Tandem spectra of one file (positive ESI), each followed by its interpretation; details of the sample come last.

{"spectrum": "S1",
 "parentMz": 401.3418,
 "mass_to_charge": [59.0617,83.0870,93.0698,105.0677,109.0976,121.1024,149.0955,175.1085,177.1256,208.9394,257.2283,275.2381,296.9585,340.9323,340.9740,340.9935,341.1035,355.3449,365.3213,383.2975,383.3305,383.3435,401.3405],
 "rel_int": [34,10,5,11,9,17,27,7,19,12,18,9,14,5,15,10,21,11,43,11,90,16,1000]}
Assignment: Likely formula C27H44O2 ([M+H]+, ion C27H45O2+). Retention 230 s.
Possible structures for C27H44O2 [M+H]+ (probability): 0.32 alfacalcidol, C=C1C(=CC=C2CCCC3(C)C2CCC3C(C)CCCC(C)C)CC(O)CC1O; 0.06 cholesta-5,7-dien-3beta,25-diol, CC(CCCC(C)(C)O)C1CCC2C3=CC=C4CC(O)CCC4(C)C3CCC21C; 0.05 Cholesta-5,7-diene-1,3-diol, CC(C)CCCC(C)C1CCC2C3=CC=C4CC(O)CC(O)C4(C)C3CCC21C; 0.57 something else
Assigned peaks: 401.3405 = C27H45O2+ (precursor); 383.3305 = C27H43O+; 365.3213 = C27H41+; 275.2381 = C19H31O+; 257.2283 = C19H29+; 149.0955 = C10H13O+; 121.1024 = C9H13+; 93.0698 = C7H9+; 83.0870 = C6H11+

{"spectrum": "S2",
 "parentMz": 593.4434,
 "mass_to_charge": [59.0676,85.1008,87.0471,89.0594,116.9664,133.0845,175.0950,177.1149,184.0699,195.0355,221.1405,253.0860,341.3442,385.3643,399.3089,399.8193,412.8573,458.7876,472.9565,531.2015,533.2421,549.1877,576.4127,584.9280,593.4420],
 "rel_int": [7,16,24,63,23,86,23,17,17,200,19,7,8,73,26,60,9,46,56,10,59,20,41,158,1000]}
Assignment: Small ions: 89.0594 C4H9O2+, 85.1008 C6H13+. Often a marker: 89.0594 (polyethylene glycol unit); isomers are possible. Retention 219 s.

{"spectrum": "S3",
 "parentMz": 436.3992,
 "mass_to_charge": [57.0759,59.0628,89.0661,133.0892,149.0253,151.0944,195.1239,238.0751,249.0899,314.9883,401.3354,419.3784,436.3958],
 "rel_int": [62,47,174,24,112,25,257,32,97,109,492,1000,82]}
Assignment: The ion is C24H54NO5+. A better scan would help confirm this. Retention 226 s.

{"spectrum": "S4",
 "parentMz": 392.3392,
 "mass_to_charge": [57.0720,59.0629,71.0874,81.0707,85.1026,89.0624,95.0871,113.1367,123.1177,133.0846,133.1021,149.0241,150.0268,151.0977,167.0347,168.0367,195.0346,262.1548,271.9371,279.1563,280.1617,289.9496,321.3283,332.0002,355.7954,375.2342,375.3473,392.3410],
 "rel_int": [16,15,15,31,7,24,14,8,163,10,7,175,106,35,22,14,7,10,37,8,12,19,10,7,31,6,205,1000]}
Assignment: Small ions: 123.1177 C9H15+, 81.0707 C6H9+. Retention 228 s.

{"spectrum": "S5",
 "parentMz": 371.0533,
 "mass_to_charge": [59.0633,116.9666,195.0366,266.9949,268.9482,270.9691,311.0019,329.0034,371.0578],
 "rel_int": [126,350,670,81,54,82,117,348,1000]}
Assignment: Reads as metal adduct ion. Retention 267 s.

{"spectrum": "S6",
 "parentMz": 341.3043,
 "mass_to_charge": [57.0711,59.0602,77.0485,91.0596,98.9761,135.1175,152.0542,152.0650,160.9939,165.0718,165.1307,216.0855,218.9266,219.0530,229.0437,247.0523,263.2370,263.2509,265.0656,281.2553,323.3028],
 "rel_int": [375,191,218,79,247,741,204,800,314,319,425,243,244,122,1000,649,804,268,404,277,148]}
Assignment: Small ions: 135.1175 C10H15+, 59.0602 C2H7N2+, 57.0711 C4H9+. Retention 230 s.

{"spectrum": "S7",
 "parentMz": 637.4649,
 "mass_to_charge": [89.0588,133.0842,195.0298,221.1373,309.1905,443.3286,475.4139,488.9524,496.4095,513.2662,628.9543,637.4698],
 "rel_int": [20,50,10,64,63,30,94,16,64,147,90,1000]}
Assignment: Neutral losses: C6H10O5 to 475.4139. Small ions: 89.0588 C4H9O2+. Retention 214 s.

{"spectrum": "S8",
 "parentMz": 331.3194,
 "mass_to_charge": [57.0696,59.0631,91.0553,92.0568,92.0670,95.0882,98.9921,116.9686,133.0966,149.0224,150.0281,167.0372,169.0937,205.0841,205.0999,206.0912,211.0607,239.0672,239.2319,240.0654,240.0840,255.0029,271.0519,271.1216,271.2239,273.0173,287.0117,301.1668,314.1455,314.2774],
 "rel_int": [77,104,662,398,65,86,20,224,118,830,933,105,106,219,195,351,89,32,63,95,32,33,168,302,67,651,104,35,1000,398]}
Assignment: Small ions: 91.0553 C7H7+, 57.0696 C4H9+. Often a marker: 91.0553 (benzyl or tropylium); isomers are possible. Retention 238 s.

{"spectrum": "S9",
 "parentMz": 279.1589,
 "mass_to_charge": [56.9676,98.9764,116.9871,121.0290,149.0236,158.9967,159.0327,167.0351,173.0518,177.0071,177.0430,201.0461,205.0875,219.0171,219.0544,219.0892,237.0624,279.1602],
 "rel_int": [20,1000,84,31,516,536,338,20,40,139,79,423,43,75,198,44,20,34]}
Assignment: Probably not a sample metabolite as such: calcium adduct ion, CaC10H27N2O4+. Retention 248 s.

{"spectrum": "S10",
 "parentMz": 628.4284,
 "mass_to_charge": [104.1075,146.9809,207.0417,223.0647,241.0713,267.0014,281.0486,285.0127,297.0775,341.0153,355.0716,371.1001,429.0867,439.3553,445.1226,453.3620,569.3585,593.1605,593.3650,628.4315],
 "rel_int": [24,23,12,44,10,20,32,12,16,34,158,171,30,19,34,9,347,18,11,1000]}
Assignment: Likely formula C32H64NO7P ([M+Na]+, ion C32H64NNaO7P+). Likely class: Glycerophospholipids. Retention 260 s.
Assigned peaks: 628.4315 = C32H64NNaO7P+ (precursor); 569.3585 = C29H55NaO7P+; 104.1075 = C5H14NO+

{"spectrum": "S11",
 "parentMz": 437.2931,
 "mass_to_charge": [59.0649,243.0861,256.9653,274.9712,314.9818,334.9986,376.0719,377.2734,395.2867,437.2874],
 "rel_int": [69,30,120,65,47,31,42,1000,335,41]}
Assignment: Neutral losses: C2H2O to 395.2867, C2H4O2 to 377.2734. Retention 264 s.

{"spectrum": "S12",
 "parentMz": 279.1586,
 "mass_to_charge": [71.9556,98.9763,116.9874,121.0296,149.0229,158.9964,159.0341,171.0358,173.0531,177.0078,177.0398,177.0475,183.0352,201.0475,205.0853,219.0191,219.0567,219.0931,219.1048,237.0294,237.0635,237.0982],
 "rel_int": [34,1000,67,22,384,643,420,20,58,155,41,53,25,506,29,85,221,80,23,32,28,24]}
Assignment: Probably not a sample metabolite as such: calcium adduct ion, CaC10H27N2O4+. Retention 225 s.

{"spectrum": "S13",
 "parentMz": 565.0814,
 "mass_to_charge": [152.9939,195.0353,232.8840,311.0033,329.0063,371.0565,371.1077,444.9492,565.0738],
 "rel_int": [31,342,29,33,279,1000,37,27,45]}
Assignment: Formula candidates: C16H27N2O16P2+ 0.14. Retention 226 s.

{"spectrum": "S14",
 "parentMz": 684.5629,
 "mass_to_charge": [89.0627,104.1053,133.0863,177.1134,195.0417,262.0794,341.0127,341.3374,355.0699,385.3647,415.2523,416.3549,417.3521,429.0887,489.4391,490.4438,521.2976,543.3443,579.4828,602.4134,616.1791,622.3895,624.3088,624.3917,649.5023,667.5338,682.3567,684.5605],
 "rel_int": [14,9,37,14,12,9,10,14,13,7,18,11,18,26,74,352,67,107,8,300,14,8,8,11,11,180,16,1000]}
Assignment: Ion formula probably C36H78NO10+. A better scan would help confirm this. Retention 255 s.

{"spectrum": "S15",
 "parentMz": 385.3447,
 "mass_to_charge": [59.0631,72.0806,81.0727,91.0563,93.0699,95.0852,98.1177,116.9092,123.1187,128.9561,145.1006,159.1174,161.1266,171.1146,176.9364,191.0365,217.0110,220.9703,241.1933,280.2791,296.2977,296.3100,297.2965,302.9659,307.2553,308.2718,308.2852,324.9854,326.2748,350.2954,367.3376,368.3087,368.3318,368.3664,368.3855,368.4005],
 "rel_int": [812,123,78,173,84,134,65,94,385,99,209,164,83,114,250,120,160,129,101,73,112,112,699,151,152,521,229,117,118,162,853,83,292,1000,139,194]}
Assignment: Ion formula probably C27H45O+. Retention 236 s.

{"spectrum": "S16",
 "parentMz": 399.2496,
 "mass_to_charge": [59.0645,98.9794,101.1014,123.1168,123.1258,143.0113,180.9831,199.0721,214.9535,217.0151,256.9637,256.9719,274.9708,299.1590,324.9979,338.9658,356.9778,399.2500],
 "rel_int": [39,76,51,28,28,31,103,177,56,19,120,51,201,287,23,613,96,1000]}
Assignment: Ion formula probably C18H40O7P+. Retention 267 s.

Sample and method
Sample origin: Mus musculus
Health: diabetic
Method: positive ion mode
Material: Sciatic Nerve
Genotype: db/db diabetic
Data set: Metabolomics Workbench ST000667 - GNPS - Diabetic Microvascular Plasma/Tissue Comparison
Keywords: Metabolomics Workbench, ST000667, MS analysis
